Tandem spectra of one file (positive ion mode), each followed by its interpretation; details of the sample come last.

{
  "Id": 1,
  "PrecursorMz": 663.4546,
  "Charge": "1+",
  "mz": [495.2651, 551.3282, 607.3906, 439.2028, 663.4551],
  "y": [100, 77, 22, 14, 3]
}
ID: Precursor loses C4H8 to 607.3906. Assigned ions: 607.3906 C38H56O4P+, 551.3282 C34H48O4P+, 495.2651 C30H40O4P+, 439.2028 C26H32O4P+. Likely Tris(2,4-di-tert-butylphenyl)phosphate, CC(C)(C)c1ccc(OP(=O)(Oc2ccc(C(C)(C)C)cc2C(C)(C)C)Oc2ccc(C(C)(C)C)cc2C(C)(C)C)c(C(C)(C)C)c1 or a close isomer (C42H63O4P, [M+H]+). Estimated probability 0.75. tR 5026 s.
Chance of each structure for C42H63O4P [M+H]+: Tris(2,4-di-tert-butylphenyl)phosphate, CC(C)(C)c1ccc(OP(=O)(Oc2ccc(C(C)(C)C)cc2C(C)(C)C)Oc2ccc(C(C)(C)C)cc2C(C)(C)C)c(C(C)(C)C)c1 49%; tris(3,5-ditert-butylphenyl) phosphate, CC(C)(C)c1cc(OP(=O)(Oc2cc(C(C)(C)C)cc(C(C)(C)C)c2)Oc2cc(C(C)(C)C)cc(C(C)(C)C)c2)cc(C(C)(C)C)c1 4%; other 47%

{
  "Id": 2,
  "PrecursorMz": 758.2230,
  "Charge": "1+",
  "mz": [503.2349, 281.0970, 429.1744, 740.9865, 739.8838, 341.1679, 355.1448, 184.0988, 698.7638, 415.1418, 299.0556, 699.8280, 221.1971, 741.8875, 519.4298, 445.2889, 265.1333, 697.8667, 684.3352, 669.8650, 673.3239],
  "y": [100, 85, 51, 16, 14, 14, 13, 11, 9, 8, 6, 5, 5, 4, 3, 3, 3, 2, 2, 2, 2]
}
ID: Reads as siloxane background ion. A better scan would help confirm this. Estimated probability 0.93. tR 5033 s.

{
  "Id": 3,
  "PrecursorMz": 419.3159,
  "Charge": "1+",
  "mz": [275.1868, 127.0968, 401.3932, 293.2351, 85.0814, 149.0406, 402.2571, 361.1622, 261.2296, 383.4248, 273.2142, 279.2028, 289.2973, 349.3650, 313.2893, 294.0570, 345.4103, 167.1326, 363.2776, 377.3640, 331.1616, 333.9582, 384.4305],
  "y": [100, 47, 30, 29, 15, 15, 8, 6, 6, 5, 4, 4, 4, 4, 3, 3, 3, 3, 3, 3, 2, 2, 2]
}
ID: Best ion formula, uncertain: C26H43O4+. A better scan would help confirm this. Some main peaks are unassigned, so the spectrum may be mixed. tR 5015 s.

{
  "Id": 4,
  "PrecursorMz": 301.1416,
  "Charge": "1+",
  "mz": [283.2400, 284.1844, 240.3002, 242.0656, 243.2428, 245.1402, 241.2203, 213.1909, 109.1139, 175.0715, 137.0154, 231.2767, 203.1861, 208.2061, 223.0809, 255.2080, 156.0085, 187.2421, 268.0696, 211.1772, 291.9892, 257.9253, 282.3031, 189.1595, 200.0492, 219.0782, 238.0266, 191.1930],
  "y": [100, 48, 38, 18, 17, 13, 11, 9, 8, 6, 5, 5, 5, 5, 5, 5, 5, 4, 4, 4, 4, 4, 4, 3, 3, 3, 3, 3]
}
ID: Ion formula C16H22NaO4+; adduct and structure open. This ion alone may not settle the call. tR 5031 s.

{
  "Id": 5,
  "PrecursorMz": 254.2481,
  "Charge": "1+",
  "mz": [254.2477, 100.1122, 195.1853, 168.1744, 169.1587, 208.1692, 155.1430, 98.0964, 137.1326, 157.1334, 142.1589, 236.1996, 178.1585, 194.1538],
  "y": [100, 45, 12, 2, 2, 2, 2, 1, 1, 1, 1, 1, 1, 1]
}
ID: Assigned ions: 168.1744 C11H22N+, 100.1122 C6H14N+. C16H32NO+; most likely C16H31NO as [M+H]+. No structure assigned. Estimated probability 0.75. tR 5073 s.

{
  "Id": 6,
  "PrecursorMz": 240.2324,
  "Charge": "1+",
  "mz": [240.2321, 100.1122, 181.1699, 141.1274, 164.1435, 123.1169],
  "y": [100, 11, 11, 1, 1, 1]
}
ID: Peaks explained: 141.1274 C9H17O+, 100.1122 C6H14N+. Best ion formula, uncertain: C15H30NO+. Estimated probability 0.64. tR 5068 s.

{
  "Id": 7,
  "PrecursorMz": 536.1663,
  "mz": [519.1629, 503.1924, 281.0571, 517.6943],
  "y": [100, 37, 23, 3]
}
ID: Reads as siloxane background ion. A better scan would help confirm this. Estimated probability 0.93. tR 5067 s.

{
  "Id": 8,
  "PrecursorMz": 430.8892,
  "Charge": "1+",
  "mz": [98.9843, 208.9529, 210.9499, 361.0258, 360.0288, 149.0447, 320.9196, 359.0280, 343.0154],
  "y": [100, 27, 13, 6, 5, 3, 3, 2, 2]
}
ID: Reads as inorganic or metal-containing ion. Estimated probability 0.80. tR 5059 s.

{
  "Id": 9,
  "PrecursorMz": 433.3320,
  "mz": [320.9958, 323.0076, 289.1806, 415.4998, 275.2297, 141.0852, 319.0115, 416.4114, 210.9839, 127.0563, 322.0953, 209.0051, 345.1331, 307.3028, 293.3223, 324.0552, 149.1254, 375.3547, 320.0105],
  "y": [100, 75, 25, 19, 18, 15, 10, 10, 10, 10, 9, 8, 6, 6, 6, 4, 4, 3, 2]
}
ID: Peaks explained: 293.3223 C21H41+, 289.1806 C18H25O3+. Best ion formula, uncertain: C27H45O4+. Some main peaks are unassigned, so the spectrum may be mixed. tR 5025 s.

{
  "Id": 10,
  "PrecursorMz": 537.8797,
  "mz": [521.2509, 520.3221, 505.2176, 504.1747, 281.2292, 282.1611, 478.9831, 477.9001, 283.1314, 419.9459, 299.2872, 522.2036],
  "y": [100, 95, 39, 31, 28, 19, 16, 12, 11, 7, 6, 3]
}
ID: Reads as inorganic or metal-containing ion. A better scan would help confirm this. Estimated probability 0.78. tR 5024 s.

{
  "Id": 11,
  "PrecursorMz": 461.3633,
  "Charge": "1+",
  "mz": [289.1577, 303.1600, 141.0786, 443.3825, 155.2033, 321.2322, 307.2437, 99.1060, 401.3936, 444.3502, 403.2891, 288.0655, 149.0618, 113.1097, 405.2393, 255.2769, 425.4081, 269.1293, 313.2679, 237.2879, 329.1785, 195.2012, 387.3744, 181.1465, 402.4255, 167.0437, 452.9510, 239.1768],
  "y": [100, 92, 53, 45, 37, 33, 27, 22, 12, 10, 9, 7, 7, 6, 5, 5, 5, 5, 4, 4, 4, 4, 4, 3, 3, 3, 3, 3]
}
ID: Ion formula C29H49O4+; adduct and structure open. A better scan would help confirm this. Some main peaks are unassigned, so the spectrum may be mixed. tR 5022 s.

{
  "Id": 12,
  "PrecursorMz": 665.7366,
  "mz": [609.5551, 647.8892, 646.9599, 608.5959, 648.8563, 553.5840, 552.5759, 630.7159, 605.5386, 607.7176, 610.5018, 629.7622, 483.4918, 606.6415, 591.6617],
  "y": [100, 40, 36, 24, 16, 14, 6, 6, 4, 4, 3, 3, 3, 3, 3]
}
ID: Reads as inorganic or metal-containing ion. A better scan would help confirm this. Estimated probability 0.65. tR 5043 s.

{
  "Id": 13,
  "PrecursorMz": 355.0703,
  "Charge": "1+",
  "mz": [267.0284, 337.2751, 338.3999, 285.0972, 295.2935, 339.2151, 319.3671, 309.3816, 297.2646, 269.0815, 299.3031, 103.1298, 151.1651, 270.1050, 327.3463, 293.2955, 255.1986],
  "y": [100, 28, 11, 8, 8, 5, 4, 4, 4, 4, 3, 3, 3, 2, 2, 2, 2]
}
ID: Reads as siloxane background ion. A better scan would help confirm this. Estimated probability 0.93. tR 5071 s.

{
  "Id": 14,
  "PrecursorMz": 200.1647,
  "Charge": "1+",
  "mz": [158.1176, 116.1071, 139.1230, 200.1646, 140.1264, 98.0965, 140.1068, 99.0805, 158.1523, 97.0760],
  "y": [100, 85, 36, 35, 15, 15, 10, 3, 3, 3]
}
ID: Precursor loses C3H6 to 158.1176. C11H22NO2+; most likely C11H21NO2 as [M+H]+. No structure assigned. Estimated probability 0.74. tR 5046 s.

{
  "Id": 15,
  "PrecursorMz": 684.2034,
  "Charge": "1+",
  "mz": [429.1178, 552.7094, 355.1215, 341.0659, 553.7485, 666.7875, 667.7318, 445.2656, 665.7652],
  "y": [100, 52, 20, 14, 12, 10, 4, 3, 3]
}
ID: Reads as siloxane background ion. A better scan would help confirm this. Estimated probability 0.93. tR 5040 s.

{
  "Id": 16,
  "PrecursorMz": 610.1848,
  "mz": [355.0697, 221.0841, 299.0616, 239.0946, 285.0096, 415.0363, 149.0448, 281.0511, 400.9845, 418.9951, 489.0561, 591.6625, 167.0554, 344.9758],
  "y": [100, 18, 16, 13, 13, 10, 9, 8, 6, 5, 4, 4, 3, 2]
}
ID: Reads as siloxane background ion. Estimated probability 0.95. tR 5017 s.

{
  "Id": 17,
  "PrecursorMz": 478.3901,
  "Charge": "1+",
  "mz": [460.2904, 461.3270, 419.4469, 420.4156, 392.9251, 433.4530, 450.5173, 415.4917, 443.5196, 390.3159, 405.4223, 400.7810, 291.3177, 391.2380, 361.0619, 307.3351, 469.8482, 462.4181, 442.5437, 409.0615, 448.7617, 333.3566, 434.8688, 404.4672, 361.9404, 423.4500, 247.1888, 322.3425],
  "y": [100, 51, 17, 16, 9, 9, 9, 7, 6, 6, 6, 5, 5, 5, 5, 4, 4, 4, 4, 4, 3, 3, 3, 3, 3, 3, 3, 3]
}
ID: Best ion formula, uncertain: C29H52NO4+. A better scan would help confirm this. Some main peaks are unassigned, so the spectrum may be mixed. tR 5055 s.

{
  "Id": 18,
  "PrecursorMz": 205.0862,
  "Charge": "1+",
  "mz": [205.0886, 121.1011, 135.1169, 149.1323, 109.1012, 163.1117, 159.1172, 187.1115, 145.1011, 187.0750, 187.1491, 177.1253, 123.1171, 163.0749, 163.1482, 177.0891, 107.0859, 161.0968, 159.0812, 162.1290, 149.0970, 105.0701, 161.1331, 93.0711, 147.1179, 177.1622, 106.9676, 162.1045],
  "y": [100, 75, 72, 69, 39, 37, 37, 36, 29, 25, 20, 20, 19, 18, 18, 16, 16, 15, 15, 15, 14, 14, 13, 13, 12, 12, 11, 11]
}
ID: Precursor loses H2O to 187.0750, C2H2O to 163.0749, CO2 to 161.0968, CH2O2 to 159.0812. Ion formula C12H13O3+; adduct and structure open. A better scan would help confirm this. tR 5064 s.

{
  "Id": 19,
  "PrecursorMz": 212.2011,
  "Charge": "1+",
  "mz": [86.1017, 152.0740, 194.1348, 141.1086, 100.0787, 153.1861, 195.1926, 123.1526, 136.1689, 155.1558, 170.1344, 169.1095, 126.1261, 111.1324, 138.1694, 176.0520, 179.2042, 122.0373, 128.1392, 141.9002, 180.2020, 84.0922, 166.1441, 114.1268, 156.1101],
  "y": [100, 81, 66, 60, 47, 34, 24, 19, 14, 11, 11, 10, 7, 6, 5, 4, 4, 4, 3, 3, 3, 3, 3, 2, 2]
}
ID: Best ion formula, uncertain: C13H26NO+. Some main peaks are unassigned, so the spectrum may be mixed. tR 5048 s.

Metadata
Species: Homo sapiens
Acquired on: LTQ Orbitrap Velos
Run details: treatment: mock infection (control); material: primary lung fibroblasts; time: 12 h; method: lipidomics LC-MS/MS, HSST3 column, positive mode
Data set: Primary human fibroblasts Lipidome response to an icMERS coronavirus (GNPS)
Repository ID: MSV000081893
